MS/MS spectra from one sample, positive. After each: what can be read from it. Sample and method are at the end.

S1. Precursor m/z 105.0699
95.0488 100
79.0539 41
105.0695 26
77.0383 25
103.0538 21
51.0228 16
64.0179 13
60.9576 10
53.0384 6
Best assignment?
Composition C8H9+; not identified further. RT = 642 s

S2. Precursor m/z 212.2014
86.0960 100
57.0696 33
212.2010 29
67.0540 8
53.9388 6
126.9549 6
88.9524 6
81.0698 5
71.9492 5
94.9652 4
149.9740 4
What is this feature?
Likely formula C13H25NO ([M+H]+, ion C13H26NO+). RT = 664 s.
Annotated peaks: 57.0696 C4H9+; 67.0540 C5H7+; 81.0698 C6H9+; 86.0960 C5H12N+; 212.2010 precursor

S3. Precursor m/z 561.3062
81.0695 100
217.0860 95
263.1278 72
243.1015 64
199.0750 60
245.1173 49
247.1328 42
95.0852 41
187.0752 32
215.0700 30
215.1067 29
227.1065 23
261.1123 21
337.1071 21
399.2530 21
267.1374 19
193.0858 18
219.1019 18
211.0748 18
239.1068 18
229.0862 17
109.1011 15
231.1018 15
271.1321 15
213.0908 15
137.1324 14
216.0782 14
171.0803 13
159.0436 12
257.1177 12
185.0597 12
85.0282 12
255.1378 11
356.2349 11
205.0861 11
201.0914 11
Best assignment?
Best ion formula, uncertain: C31H45O9+. RT = 679 s.
Annotated peaks: 81.0695 C6H9+; 85.0282 C4H5O2+; 95.0852 C7H11+; 109.1011 C8H13+; 137.1324 C10H17+; 159.0436 C10H7O2+; 171.0803 C12H11O+; 185.0597 C12H9O2+; 187.0752 C12H11O2+; 193.0858 C11H13O3+; 199.0750 C13H11O2+; 201.0914 C13H13O2+; 205.0861 C12H13O3+; 211.0748 C14H11O2+; 213.0908 C14H13O2+; 215.0700 C13H11O3+; 215.1067 C14H15O2+; 216.0782 C13H12O3+•; 217.0860 C13H13O3+; 219.1019 C13H15O3+; 227.1065 C15H15O2+; 229.0862 C14H13O3+; 231.1018 C14H15O3+; 239.1068 C16H15O2+; 243.1015 C15H15O3+; 245.1173 C15H17O3+; 247.1328 C15H19O3+; 255.1378 C17H19O2+; 261.1123 C15H17O4+; 263.1278 C15H19O4+; 267.1374 C18H19O2+; 271.1321 C17H19O3+; 356.2349 C23H32O3+•; 399.2530 C25H35O4+

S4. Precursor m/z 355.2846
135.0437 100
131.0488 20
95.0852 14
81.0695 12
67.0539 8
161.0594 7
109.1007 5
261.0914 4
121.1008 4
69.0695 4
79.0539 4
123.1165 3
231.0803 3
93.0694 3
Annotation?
Tentatively the lipid MG 18:2 (C21H38O4, [M+H]+). RT = 680 s.
Annotated peaks: 67.0539 C5H7+; 81.0695 C6H9+; 95.0852 C7H11+; 109.1007 C8H13+; 131.0488 C9H7O+; 135.0437 C8H7O2+

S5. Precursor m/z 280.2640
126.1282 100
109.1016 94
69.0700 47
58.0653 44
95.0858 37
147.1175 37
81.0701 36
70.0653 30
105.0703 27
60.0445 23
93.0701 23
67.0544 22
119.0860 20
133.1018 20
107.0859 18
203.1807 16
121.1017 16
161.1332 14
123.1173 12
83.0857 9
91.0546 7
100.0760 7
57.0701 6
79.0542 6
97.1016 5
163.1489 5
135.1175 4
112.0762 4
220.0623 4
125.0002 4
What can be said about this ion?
Best ion formula, uncertain: C18H34NO+. RT = 688 s.
Annotated peaks: 57.0701 C4H9+; 58.0653 C3H8N+; 60.0445 C2H6NO+; 67.0544 C5H7+; 69.0700 C5H9+; 70.0653 C4H8N+; 79.0542 C6H7+; 81.0701 C6H9+; 83.0857 C6H11+; 91.0546 C7H7+; 93.0701 C7H9+; 95.0858 C7H11+; 97.1016 C7H13+; 100.0760 C5H10NO+; 105.0703 C8H9+; 107.0859 C8H11+; 109.1016 C8H13+; 119.0860 C9H11+; 121.1017 C9H13+; 123.1173 C9H15+; 126.1282 C8H16N+

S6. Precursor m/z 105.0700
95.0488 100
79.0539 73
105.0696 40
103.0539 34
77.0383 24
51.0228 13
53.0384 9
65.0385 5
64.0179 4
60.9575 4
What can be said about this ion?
Composition C8H9+; not identified further. RT = 728 s

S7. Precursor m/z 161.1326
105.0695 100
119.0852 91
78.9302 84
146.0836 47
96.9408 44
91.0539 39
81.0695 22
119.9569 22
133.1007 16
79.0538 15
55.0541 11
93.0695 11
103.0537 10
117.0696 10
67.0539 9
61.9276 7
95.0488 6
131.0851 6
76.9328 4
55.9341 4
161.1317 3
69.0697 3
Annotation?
Best ion formula, uncertain: C12H17+. RT = 729 s.
Ranked candidates for C12H18O [M+H-H2O]+: 1-ethenyl-2-methyl-5-prop-1-en-2-ylcyclohex-2-en-1-ol, C=CC1(O)CC(C(=C)C)CC=C1C, p=13%; CC1(C)C2CC=C(C3(O)CC3)C1C2, p=12%; 3-(6,6-dimethyl-2-bicyclo[3.1.1]hept-2-enyl)prop-2-en-1-ol, CC1(C)C2CC=C(C=CCO)C1C2, p=3%; not listed, p=72%
Annotated peaks: 55.0541 C4H7+; 67.0539 C5H7+ loss of C7H10; 79.0538 C6H7+ loss of C6H10; 81.0695 C6H9+ loss of C6H8; 91.0539 C7H7+ loss of C5H10; 93.0695 C7H9+ loss of C5H8; 103.0537 C8H7+ loss of C4H10; 105.0695 C8H9+ loss of C4H8; 117.0696 C9H9+ loss of C3H8; 119.0852 C9H11+ loss of C3H6; 131.0851 C10H11+ loss of C2H6; 133.1007 C10H13+ loss of C2H4; 161.1317 precursor

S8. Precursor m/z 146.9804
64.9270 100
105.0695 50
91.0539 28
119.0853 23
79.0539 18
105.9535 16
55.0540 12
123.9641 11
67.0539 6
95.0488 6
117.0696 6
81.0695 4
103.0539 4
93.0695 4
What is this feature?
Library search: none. Formula: undetermined. RT = 730 s

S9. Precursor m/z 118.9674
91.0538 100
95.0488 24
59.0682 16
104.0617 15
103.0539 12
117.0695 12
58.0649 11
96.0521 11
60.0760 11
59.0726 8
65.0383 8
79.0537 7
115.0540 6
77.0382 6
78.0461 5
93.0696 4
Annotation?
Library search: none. Formula: undetermined. RT = 730 s

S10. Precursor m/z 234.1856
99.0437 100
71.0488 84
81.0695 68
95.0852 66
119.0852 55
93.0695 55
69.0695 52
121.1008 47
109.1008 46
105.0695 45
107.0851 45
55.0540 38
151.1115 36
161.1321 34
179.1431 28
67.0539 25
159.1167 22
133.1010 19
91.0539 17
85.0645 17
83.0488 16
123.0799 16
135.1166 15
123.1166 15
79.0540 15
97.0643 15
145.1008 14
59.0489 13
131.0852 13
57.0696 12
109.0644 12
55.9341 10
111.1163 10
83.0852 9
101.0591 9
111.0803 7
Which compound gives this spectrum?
Best ion formula, uncertain: C15H24NO+. RT = 732 s.
Annotated peaks: 55.0540 C4H7+; 57.0696 C4H9+; 59.0489 C3H7O+; 67.0539 C5H7+; 69.0695 C5H9+; 71.0488 C4H7O+; 79.0540 C6H7+; 81.0695 C6H9+; 83.0488 C5H7O+; 83.0852 C6H11+; 85.0645 C5H9O+; 91.0539 C7H7+; 93.0695 C7H9+; 95.0852 C7H11+; 97.0643 C6H9O+; 105.0695 C8H9+; 107.0851 C8H11+; 109.0644 C7H9O+; 109.1008 C8H13+; 111.0803 C7H11O+; 111.1163 C8H15+; 119.0852 C9H11+; 121.1008 C9H13+; 123.0799 C8H11O+; 123.1166 C9H15+; 131.0852 C10H11+; 133.1010 C10H13+; 135.1166 C10H15+ loss of C5H9NO; 145.1008 C11H13+ loss of C4H11NO; 151.1115 C10H15O+ loss of C5H9N; 159.1167 C12H15+ loss of C3H9NO; 161.1321 C12H17+ loss of C3H7NO; 179.1431 C12H19O+ loss of C3H5N

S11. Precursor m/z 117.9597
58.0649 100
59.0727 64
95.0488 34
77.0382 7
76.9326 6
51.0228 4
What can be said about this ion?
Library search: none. Formula: undetermined. RT = 749 s

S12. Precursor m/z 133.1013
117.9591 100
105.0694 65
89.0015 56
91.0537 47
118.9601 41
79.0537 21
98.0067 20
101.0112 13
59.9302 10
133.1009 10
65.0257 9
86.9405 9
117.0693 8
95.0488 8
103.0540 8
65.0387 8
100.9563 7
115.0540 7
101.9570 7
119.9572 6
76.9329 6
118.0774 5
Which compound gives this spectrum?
Composition C10H13+; not identified further. Some main peaks are unassigned, so the spectrum may be mixed. RT = 765 s

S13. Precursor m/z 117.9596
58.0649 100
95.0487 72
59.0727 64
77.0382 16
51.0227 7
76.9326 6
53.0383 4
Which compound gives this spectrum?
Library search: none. Formula: undetermined. RT = 773 s

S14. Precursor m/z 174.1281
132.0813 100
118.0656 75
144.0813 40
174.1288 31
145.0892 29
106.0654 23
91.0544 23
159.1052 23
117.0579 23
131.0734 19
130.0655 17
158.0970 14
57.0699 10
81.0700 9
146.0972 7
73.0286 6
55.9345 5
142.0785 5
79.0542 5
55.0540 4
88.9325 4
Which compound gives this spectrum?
Likely formula C12H15N ([M+H]+, ion C12H16N+). This scan alone may not settle the call. RT = 798 s.
Ranked candidates for C12H15N [M+H]+: 2,2,4-Trimethyl-1,2-dihydroquinoline, CC1=CC(C)(C)Nc2ccccc21, p=41%; 2,2,3-trimethyl-1H-quinoline, CC1=Cc2ccccc2NC1(C)C, p=5%; not listed, p=54%
Annotated peaks: 55.0540 C4H7+; 57.0699 C4H9+; 79.0542 C6H7+ loss of C6H9N; 81.0700 C6H9+ loss of C6H7N; 91.0544 C7H7+ loss of C5H9N; 106.0654 C7H8N+ loss of C5H8; 117.0579 C8H7N+•; 118.0656 C8H8N+ loss of C4H8; 130.0655 C9H8N+ loss of C3H8; 131.0734 C9H9N+•; 132.0813 C9H10N+ loss of C3H6; 144.0813 C10H10N+ loss of C2H6; 174.1288 precursor

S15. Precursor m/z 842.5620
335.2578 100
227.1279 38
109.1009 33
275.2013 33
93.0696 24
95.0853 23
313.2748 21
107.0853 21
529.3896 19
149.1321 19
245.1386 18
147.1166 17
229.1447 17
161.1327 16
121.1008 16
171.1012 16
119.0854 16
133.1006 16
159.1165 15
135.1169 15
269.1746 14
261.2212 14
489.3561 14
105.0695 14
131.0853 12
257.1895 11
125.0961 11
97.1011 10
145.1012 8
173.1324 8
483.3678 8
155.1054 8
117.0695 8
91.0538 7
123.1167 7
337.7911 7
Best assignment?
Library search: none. Formula: undetermined. Small ions: 173.1324 C13H17+, 171.1012 C9H15O3+, 161.1327 C12H17+, 159.1165 C12H15+, 149.1321 C11H17+, 147.1166 C11H15+, 145.1012 C11H13+, 135.1169 C10H15+, 133.1006 C10H13+, 131.0853 C10H11+, 125.0961 C8H13O+, 123.1167 C9H15+, 121.1008 C9H13+, 119.0854 C9H11+, 117.0695 C9H9+, 109.1009 C8H13+, 107.0853 C8H11+, 105.0695 C8H9+, 97.1011 C7H13+, 95.0853 C7H11+, 93.0696 C7H9+, 91.0538 C7H7+. RT = 807 s

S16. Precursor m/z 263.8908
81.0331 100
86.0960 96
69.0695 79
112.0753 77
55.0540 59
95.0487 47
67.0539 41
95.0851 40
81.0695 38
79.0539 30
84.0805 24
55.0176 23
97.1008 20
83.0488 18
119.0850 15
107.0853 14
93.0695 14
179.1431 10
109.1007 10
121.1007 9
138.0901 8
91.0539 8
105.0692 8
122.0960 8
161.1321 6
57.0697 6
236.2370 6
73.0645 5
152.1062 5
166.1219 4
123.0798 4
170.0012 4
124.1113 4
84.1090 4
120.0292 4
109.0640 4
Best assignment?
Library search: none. Formula: undetermined. Small ions: 57.0697 C4H9+, 55.0540 C4H7+, 55.0176 C3H3O+. RT = 813 s

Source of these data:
Source: Piper nigrum
Run details: method: Orbitrap ID-X, LC-MS/MS
Title: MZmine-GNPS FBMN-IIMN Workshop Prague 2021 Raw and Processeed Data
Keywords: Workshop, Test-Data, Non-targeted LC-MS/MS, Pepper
